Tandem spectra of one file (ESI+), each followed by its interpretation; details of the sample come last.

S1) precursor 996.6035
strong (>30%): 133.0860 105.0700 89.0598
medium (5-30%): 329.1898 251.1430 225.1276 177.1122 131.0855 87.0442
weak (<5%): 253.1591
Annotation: Small ions: 131.0855 C10H11+, 105.0700 C8H9+, 89.0598 C4H9O2+, 87.0442 C4H7O2+. RT = 327 s

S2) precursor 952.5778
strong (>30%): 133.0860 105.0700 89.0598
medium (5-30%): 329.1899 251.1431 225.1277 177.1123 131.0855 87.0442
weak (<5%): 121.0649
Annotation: Small ions: 131.0855 C10H11+, 105.0700 C8H9+, 89.0598 C4H9O2+, 87.0442 C4H7O2+. RT = 328 s

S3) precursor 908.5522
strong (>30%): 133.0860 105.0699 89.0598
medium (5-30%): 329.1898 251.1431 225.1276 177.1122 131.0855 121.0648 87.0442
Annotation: Small ions: 131.0855 C10H11+, 105.0699 C8H9+, 89.0598 C4H9O2+, 87.0442 C4H7O2+. RT = 328 s

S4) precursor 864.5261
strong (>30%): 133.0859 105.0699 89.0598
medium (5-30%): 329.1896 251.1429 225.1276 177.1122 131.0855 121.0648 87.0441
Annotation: Small ions: 131.0855 C10H11+, 105.0699 C8H9+, 89.0598 C4H9O2+, 87.0441 C4H7O2+. RT = 329 s

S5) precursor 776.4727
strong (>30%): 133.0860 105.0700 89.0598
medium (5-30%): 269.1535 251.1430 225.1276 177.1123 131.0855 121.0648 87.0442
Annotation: Small ions: 131.0855 C10H11+, 105.0700 C8H9+, 89.0598 C4H9O2+, 87.0442 C4H7O2+. RT = 330 s

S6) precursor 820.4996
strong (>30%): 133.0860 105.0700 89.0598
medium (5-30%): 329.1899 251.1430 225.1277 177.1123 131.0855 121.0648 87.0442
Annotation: Small ions: 131.0855 C10H11+, 105.0700 C8H9+, 89.0598 C4H9O2+, 87.0442 C4H7O2+. RT = 330 s

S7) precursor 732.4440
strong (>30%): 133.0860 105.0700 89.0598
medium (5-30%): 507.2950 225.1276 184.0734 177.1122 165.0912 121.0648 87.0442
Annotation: Formula candidates: C37H67NO11P+ 0.15. Small ions: 105.0700 C8H9+, 89.0598 C4H9O2+, 87.0442 C4H7O2+. RT = 331 s

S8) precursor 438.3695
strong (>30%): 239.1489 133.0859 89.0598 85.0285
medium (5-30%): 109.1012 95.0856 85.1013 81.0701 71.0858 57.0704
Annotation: Small ions: 109.1012 C8H13+, 95.0856 C7H11+, 89.0598 C4H9O2+, 85.1013 C6H13+, 85.0285 C4H5O2+, 81.0701 C6H9+, 71.0858 C5H11+, 57.0704 C4H9+. RT = 334 s

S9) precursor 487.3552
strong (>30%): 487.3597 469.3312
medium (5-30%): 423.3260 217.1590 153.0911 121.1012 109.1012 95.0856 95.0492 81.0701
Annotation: Small ions: 109.1012 C8H13+, 95.0856 C7H11+, 81.0701 C6H9+. RT = 335 s

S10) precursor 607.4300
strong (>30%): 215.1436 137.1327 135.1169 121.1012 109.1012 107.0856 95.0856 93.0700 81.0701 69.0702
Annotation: Formula candidates: C34H59N2O7+ 0.14. Small ions: 137.1327 C10H17+, 135.1169 C10H15+, 109.1012 C8H13+, 107.0856 C8H11+, 95.0856 C7H11+, 93.0700 C7H9+, 81.0701 C6H9+, 69.0702 C5H9+. RT = 339 s

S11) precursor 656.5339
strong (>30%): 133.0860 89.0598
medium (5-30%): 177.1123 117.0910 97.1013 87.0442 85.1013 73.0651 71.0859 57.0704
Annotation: Likely CCCCCCCCCCCCCCCCOCCOCCOCCOCCOCCOCCOCCOCCOCCO or a close isomer (C34H70O10, [M+NH4]+). Likely class: Organooxygen compounds. Confidence 0.70. RT = 356 s.
Possible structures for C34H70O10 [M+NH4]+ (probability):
0.70 CCCCCCCCCCCCCCCCOCCOCCOCCOCCOCCOCCOCCOCCOCCO
0.30 none of these
Peaks:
57.0704 C4H9+
71.0859 C5H11+
73.0651 C4H9O+
85.1013 C6H13+
87.0442 C4H7O2+
97.1013 C7H13+
117.0910 C6H13O2+

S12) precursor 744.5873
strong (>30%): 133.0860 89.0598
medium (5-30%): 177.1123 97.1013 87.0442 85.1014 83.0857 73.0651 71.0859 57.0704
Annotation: Tentatively CCCCCCCCCCCCCCCCOCCOCCOCCOCCOCCOCCOCCOCCOCCOCCOCCO or a related isomer (C38H78O12, [M+NH4]+). Confidence 0.62. RT = 356 s.
Possible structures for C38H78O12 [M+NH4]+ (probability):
0.62 CCCCCCCCCCCCCCCCOCCOCCOCCOCCOCCOCCOCCOCCOCCOCCOCCO
0.38 none of these
Peaks:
57.0704 C4H9+
71.0859 C5H11+
73.0651 C4H9O+
83.0857 C6H11+
85.1014 C6H13+
87.0442 C4H7O2+
89.0598 C4H9O2+
97.1013 C7H13+
177.1123 C8H17O4+

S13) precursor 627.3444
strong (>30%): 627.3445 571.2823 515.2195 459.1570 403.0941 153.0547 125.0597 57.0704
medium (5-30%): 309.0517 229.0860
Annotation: C36H52O7P+; most likely C36H51O7P as [M+H]+. No structure assigned. Confidence 0.79. RT = 357 s.
Peaks:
57.0704 C4H9+
125.0597 C7H9O2+
153.0547 C8H9O3+
229.0860 C14H13O3+
309.0517 C14H14O6P+
403.0941 C20H20O7P+
459.1570 C24H28O7P+ loss of C12H24
515.2195 C28H36O7P+ loss of C8H16
571.2823 C32H44O7P+ loss of C4H8
627.3445 C36H52O7P+ precursor

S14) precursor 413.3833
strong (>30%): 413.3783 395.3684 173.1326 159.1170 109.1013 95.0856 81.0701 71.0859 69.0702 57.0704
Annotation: Small ions: 173.1326 C13H17+, 159.1170 C12H15+, 109.1013 C8H13+, 95.0856 C7H11+, 81.0701 C6H9+, 71.0859 C5H11+, 69.0702 C5H9+, 57.0704 C4H9+. RT = 361 s

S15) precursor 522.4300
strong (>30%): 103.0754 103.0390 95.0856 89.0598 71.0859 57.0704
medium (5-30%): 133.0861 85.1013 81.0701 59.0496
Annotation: Small ions: 103.0390 C4H7O3+, 95.0856 C7H11+, 89.0598 C4H9O2+, 85.1013 C6H13+, 81.0701 C6H9+, 71.0859 C5H11+, 59.0496 C3H7O+, 57.0704 C4H9+. RT = 367 s

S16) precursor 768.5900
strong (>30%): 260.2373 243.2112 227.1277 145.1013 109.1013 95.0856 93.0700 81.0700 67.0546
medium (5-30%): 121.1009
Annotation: Ion formula probably C44H83NO7P+. Another ion of the same compound would help confirm this. Confidence 0.81. RT = 381 s.
Peaks:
67.0546 C5H7+
81.0700 C6H9+
93.0700 C7H9+
95.0856 C7H11+
109.1013 C8H13+
145.1013 C11H13+
227.1277 C12H19O4+
243.2112 C18H27+
260.2373 C18H30N+

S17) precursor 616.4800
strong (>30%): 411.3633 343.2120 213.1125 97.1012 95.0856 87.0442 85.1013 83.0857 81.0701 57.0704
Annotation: Ion formula probably C34H66NO8+. RT = 381 s.
Peaks:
57.0704 C4H9+
81.0701 C6H9+
83.0857 C6H11+
85.1013 C6H13+
87.0442 C4H7O2+
95.0856 C7H11+
97.1012 C7H13+
213.1125 C11H17O4+
343.2120 C18H31O6+

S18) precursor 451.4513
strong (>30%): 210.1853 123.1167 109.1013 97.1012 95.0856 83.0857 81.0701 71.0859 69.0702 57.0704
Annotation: Ion formula probably C30H59O2+. Confidence 0.70. RT = 390 s.
Peaks:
57.0704 C4H9+
69.0702 C5H9+
71.0859 C5H11+
81.0701 C6H9+
83.0857 C6H11+
95.0856 C7H11+
97.1012 C7H13+
109.1013 C8H13+
123.1167 C9H15+

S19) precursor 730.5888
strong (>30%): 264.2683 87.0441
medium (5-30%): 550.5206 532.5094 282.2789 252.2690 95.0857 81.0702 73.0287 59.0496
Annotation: Formula candidates: C45H81NO4P+ 0.13. Small ions: 95.0857 C7H11+, 87.0441 C4H7O2+, 81.0702 C6H9+, 73.0287 C3H5O2+, 59.0496 C3H7O+. RT = 392 s

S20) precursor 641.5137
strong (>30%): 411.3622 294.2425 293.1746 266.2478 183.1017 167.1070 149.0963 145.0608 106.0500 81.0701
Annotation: Tentatively Topostin D (D640), CCCCCCCCCCCCCC(CC(=O)NCC(=O)NC(CO)C(=O)O)OC(=O)CCCCCCCCCCCC(C)C or a related isomer (C36H68N2O7, [M+H]+). Likely class: Carboxylic acids and derivatives. Confidence 0.52. RT = 399 s.
Peaks:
81.0701 C6H9+
106.0500 C3H8NO3+
145.0608 C5H9N2O3+
149.0963 C10H13O+
167.1070 C10H15O2+
183.1017 C10H15O3+
266.2478 C17H32NO+
293.1746 C17H25O4+
294.2425 C18H32NO2+

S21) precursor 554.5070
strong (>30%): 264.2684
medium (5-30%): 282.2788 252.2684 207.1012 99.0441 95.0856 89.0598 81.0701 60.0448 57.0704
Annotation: Small ions: 95.0856 C7H11+, 89.0598 C4H9O2+, 81.0701 C6H9+, 60.0448 C2H6NO+, 57.0704 C4H9+. RT = 400 s

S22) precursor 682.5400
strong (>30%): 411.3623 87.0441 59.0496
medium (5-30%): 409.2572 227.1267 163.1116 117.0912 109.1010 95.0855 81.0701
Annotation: Formula candidates: C43H72NO5+ 0.71. The first would be C43H68O5 as [M+NH4]+. Assuming C43H72NO5+: main product ions: 411.3623 C29H47O+, 227.1267 C12H19O4+, 163.1116 C11H15O+, 117.0912 C6H13O2+, 109.1010 C8H13+, 95.0855 C7H11+, 87.0441 C4H7O2+, 81.0701 C6H9+, 59.0496 C3H7O+. RT = 409 s

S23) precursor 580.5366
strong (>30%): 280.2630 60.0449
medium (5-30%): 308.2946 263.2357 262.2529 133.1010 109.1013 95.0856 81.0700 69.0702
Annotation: Small ions: 109.1013 C8H13+, 95.0856 C7H11+, 81.0700 C6H9+, 69.0702 C5H9+, 60.0449 C2H6NO+. RT = 410 s

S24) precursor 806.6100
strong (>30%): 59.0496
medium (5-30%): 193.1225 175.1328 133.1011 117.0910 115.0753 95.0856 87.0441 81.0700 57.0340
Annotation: Small ions: 95.0856 C7H11+, 87.0441 C4H7O2+, 81.0700 C6H9+, 59.0496 C3H7O+, 57.0340 C3H5O+. RT = 416 s

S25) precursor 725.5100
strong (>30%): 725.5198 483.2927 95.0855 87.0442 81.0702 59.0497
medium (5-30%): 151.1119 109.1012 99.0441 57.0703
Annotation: Small ions: 109.1012 C8H13+, 95.0855 C7H11+, 87.0442 C4H7O2+, 81.0702 C6H9+, 59.0497 C3H7O+, 57.0703 C4H9+. RT = 422 s

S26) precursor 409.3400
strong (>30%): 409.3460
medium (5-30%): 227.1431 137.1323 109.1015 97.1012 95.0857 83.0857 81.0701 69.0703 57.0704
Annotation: Formula candidates: C24H45N2O3+ 0.18. Small ions: 137.1323 C10H17+, 109.1015 C8H13+, 97.1012 C7H13+, 95.0857 C7H11+, 83.0857 C6H11+, 81.0701 C6H9+, 69.0703 C5H9+, 57.0704 C4H9+. RT = 425 s

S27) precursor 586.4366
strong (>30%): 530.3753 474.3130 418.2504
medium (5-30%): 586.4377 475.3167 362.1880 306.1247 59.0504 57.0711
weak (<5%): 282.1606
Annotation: C36H61NO3P+; most likely C36H60NO3P as [M+H]+. No structure assigned. Likely class: Benzene and substituted derivatives. Confidence 0.83. RT = 425 s.
Possible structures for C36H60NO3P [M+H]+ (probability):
0.11 CCCCN(CCCC)P(=O)(Oc1ccc(C(C)(C)C)cc1C(C)(C)C)Oc1ccc(C(C)(C)C)cc1C(C)(C)C (in silico)
0.03 CC(C)(C)c1cc(C(C)(C)C)c(OP(N)(=O)Oc2c(C(C)(C)C)cc(C(C)(C)C)cc2C(C)(C)C)c(C(C)(C)C)c1 (in silico)
0.86 none of these
Peaks:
306.1247 C16H21NO3P+
362.1880 C20H29NO3P+
418.2504 C24H37NO3P+ loss of C12H24
474.3130 C28H45NO3P+ loss of C8H16
530.3753 C32H53NO3P+ loss of C4H8
586.4377 C36H61NO3P+ precursor

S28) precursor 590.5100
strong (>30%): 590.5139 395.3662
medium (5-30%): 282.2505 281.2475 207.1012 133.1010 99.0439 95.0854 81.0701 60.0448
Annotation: Composition C35H69NNaO4+; not identified further. Another ion of the same compound would help confirm this. Confidence 0.91. RT = 430 s.
Peaks:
60.0448 C2H6NO+
81.0701 C6H9+
95.0854 C7H11+
99.0439 C5H7O2+
281.2475 C18H33O2+
590.5139 C35H69NNaO4+ precursor

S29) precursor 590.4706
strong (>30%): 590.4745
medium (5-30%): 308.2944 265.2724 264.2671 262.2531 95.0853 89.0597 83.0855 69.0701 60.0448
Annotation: Small ions: 95.0853 C7H11+, 89.0597 C4H9O2+, 83.0855 C6H11+, 69.0701 C5H9+, 60.0448 C2H6NO+. RT = 441 s

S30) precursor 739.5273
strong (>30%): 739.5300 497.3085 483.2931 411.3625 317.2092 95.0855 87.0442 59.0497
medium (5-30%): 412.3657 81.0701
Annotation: Small ions: 95.0855 C7H11+, 87.0442 C4H7O2+, 81.0701 C6H9+, 59.0497 C3H7O+. RT = 442 s

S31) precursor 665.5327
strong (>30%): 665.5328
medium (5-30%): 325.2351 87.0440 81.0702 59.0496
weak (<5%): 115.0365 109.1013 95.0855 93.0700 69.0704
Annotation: Formula candidates: C38H74NaO7+ 0.15. Small ions: 109.1013 C8H13+, 95.0855 C7H11+, 93.0700 C7H9+, 87.0440 C4H7O2+, 81.0702 C6H9+, 69.0704 C5H9+, 59.0496 C3H7O+. RT = 444 s

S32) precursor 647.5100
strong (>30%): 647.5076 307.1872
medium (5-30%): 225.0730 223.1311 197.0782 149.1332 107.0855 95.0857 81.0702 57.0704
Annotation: Small ions: 149.1332 C11H17+, 107.0855 C8H11+, 95.0857 C7H11+, 81.0702 C6H9+, 57.0704 C4H9+. RT = 445 s

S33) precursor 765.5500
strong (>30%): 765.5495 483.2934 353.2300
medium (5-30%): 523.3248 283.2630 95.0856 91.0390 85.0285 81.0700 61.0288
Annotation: Small ions: 95.0856 C7H11+, 91.0390 C3H7O3+, 85.0285 C4H5O2+, 81.0700 C6H9+, 61.0288 C2H5O2+. RT = 446 s

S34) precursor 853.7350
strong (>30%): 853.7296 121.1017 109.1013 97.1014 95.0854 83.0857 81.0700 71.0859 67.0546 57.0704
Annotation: Small ions: 109.1013 C8H13+, 97.1014 C7H13+, 95.0854 C7H11+, 83.0857 C6H11+, 81.0700 C6H9+, 71.0859 C5H11+, 67.0546 C5H7+, 57.0704 C4H9+. RT = 447 s

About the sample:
Species: Homo sapiens
Instrument: Q Exactive
Preparation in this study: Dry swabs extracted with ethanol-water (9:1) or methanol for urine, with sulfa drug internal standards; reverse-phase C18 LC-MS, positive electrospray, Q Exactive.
Clinical group: healthy
Material: anal region
Method: C18 positive ESI, Q Exactive
Extract: ethanol-water (9:1)
Study: Amerindians UrbanizationGradient
